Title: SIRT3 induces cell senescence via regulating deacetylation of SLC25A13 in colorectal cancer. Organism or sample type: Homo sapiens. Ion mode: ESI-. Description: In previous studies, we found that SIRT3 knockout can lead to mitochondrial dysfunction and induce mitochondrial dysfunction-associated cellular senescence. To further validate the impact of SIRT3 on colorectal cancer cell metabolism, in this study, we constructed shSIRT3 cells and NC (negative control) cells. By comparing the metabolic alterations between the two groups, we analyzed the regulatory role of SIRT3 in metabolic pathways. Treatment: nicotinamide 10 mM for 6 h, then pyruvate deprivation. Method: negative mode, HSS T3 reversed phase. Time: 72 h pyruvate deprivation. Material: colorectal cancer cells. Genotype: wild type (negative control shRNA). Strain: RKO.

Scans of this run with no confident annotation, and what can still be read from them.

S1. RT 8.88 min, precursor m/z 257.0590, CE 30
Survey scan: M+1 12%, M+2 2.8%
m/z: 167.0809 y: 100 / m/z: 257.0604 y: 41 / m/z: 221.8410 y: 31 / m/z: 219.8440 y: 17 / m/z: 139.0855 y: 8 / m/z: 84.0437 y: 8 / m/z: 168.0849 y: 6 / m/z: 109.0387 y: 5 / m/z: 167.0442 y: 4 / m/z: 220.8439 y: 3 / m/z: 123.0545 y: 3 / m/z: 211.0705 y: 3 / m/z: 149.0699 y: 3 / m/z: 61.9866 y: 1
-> Ion C10H13N2O4S-, likely [M-H]- of C10H14N2O4S; structure open.
Annotated peaks: 257.0604 C10H13N2O4S- (precursor); 167.0809 C8H11N2O2- loss of C2H2O2S

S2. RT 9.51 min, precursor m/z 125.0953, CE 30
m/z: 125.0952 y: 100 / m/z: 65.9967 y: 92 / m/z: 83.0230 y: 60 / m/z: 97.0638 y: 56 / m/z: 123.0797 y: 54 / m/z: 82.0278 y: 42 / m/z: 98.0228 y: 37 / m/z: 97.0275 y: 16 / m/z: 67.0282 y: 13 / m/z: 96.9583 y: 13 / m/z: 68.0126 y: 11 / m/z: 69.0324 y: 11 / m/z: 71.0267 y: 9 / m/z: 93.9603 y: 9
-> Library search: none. No confident formula. Mass differences fit C2H4 to 97.0638. The spectrum may be mixed.

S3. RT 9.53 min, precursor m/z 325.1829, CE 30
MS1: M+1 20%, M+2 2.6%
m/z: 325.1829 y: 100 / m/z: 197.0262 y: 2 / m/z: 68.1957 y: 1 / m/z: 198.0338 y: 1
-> Ion C18H29O3S-, likely [M-H]- of C18H30O3S; structure open. Class: Benzene and substituted derivatives.
Ranked candidates for C18H30O3S [M-H]-: 4-(2-methylundecan-2-yl)benzenesulfonic acid, CCCCCCCCCC(C)(C)c1ccc(S(=O)(=O)O)cc1 0.07; 4-(2,4,4,6,6-pentamethylheptan-2-yl)benzenesulfonic acid, CC(C)(C)CC(C)(C)CC(C)(C)c1ccc(S(=O)(=O)O)cc1 0.04; something else 0.89
Annotated peaks: 325.1829 C18H29O3S- (precursor); 198.0338 C9H10O3S-•; 197.0262 C9H9O3S-

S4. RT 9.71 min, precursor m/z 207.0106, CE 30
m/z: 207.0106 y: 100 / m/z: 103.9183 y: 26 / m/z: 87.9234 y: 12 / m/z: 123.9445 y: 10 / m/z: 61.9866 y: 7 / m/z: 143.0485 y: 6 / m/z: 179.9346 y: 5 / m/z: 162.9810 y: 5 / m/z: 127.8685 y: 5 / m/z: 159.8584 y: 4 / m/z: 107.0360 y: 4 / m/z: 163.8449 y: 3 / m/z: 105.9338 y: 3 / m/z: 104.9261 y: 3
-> Reads as inorganic or metal-containing ion. The spectrum may be mixed.

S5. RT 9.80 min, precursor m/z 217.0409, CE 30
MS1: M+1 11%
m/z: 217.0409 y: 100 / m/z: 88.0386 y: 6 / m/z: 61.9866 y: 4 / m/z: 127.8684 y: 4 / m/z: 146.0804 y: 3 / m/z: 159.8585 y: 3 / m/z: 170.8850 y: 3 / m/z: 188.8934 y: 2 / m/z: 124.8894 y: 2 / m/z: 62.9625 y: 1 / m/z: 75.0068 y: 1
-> Reads as inorganic or metal-containing ion.

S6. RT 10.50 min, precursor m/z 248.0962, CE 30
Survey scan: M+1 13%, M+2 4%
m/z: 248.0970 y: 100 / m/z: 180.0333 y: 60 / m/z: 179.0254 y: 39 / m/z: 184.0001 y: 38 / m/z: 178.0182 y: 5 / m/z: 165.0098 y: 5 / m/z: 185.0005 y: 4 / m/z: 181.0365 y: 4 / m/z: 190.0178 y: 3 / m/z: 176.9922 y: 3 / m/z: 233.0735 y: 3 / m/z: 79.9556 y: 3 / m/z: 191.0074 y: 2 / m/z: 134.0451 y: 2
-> Ion C11H14N5S-, likely [M-H]- of C11H15N5S; structure open. Class: Imidazopyrimidines. A better scan would help confirm this.
Ranked candidates for C11H15N5S [M-H]-: N-(3-methylbut-2-enyl)-2-methylsulfanyl-7H-purin-6-amine, CSc1nc(NCC=C(C)C)c2[nH]cnc2n1 0.39; N-(3-methylbut-2-enyl)-8-methylsulfanyl-7H-purin-6-amine, CSc1nc2ncnc(NCC=C(C)C)c2[nH]1 0.08; something else 0.53
Annotated peaks: 248.0970 C11H14N5S- (precursor); 190.0178 C7H4N5S- loss of C4H10; 180.0333 C6H6N5S- loss of C5H8; 179.0254 C6H5N5S-•; 178.0182 C6H4N5S- loss of C5H10

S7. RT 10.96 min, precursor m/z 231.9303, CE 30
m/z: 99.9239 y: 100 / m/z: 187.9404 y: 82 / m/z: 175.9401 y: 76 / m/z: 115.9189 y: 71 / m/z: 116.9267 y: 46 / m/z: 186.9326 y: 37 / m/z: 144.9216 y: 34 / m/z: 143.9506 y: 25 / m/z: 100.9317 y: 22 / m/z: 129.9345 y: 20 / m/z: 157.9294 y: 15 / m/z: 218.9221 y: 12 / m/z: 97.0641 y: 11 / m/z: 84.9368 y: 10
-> Reads as inorganic or metal-containing ion.

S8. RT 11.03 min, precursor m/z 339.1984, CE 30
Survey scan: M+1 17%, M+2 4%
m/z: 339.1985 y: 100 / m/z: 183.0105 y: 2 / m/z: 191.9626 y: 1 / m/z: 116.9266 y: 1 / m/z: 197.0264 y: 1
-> Best ion formula, uncertain: C19H31O3S-.
Ranked candidates for C19H32O3S [M-H]-: 4-tridecylbenzenesulfonic acid, CCCCCCCCCCCCCc1ccc(S(=O)(=O)O)cc1 0.09; 3-tridecylbenzenesulfonic acid, CCCCCCCCCCCCCc1cccc(S(=O)(=O)O)c1 0.04; 4-tridecan-6-ylbenzenesulfonic acid, CCCCCCCC(CCCCC)c1ccc(S(=O)(=O)O)cc1 0.04; something else 0.83
Annotated peaks: 339.1985 C19H31O3S- (precursor); 197.0264 C9H9O3S-; 183.0105 C8H7O3S-

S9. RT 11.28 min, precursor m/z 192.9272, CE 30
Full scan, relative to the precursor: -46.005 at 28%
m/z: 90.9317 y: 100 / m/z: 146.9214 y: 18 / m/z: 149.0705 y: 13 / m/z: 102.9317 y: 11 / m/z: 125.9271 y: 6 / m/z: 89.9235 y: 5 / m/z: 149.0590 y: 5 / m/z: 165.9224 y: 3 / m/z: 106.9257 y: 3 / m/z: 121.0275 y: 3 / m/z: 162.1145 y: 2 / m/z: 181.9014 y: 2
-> Reads as inorganic or metal-containing ion.

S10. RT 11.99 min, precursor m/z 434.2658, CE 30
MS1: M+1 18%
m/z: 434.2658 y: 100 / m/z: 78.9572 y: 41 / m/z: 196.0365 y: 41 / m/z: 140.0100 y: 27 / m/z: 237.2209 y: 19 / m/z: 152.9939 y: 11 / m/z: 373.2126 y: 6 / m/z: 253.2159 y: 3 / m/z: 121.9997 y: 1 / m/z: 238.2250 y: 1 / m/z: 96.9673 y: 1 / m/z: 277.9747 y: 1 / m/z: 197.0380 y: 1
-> The ion is C21H41NO6P-. Class: Glycerophospholipids.
Annotated peaks: 434.2658 C21H41NO6P- (precursor); 373.2126 C19H34O5P- loss of C2H7NO; 253.2159 C16H29O2-; 237.2209 C16H29O-; 196.0365 C5H11NO5P-; 140.0100 C2H7NO4P-

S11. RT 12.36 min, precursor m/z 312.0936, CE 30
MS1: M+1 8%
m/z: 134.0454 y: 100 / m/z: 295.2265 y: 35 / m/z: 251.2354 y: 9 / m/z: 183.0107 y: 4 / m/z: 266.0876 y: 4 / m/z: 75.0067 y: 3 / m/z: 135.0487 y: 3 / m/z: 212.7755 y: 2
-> Best ion formula, uncertain: C11H14N5O6-.
Annotated peaks: 134.0454 C4H8NO4-

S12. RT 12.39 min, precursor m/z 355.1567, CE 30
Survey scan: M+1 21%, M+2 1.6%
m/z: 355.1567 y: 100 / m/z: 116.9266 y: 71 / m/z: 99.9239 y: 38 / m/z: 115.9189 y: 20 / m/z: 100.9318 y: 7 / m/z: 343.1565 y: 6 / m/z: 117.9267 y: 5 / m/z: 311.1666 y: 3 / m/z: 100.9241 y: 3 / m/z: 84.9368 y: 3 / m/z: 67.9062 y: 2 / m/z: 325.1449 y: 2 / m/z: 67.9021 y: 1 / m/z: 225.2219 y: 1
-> Reads as iron adduct ion (FeC17H31O4-).

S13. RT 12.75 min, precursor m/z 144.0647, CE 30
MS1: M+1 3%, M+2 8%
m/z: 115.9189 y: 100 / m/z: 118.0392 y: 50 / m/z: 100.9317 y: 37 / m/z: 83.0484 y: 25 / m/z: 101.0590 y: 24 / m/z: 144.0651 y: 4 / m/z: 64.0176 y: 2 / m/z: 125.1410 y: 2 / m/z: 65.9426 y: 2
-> Reads as inorganic or metal-containing ion.

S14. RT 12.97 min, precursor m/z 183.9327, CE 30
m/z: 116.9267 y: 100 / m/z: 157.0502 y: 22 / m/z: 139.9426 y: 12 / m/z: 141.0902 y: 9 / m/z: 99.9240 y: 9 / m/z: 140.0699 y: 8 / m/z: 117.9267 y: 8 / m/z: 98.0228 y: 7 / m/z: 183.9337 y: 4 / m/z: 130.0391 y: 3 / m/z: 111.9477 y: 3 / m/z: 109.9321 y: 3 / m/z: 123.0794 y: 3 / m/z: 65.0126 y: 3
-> Reads as inorganic or metal-containing ion.

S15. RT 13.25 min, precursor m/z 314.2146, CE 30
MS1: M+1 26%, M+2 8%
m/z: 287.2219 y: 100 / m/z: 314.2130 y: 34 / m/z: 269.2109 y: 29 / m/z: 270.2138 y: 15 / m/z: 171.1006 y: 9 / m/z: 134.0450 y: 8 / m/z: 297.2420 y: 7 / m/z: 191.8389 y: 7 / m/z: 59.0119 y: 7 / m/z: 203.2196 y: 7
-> Best ion formula, uncertain: C17H30NO4-. What was isolated is the M+2 isotope of that ion.

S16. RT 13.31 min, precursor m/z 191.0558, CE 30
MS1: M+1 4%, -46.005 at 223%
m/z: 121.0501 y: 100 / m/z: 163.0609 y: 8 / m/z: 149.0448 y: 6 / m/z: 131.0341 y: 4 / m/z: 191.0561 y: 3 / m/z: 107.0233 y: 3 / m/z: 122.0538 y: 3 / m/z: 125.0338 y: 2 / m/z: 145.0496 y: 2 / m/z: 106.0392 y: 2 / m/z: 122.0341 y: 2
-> Best ion formula, uncertain: C7H11O6-. This ion alone may not settle the call.
Annotated peaks: 191.0561 C7H11O6- (precursor); 163.0609 C6H11O5- loss of CO; 149.0448 C5H9O5- loss of C2H2O; 131.0341 C5H7O4- loss of C2H4O2; 121.0501 C4H9O4- loss of C3H2O2

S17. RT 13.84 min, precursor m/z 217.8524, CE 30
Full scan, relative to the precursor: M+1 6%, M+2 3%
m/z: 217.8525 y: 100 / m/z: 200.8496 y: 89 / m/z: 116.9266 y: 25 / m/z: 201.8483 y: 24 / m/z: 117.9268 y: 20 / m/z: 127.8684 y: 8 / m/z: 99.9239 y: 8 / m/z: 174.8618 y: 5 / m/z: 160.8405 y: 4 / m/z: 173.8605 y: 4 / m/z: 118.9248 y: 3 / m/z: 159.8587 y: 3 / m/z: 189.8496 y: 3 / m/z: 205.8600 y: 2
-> Reads as inorganic or metal-containing ion.
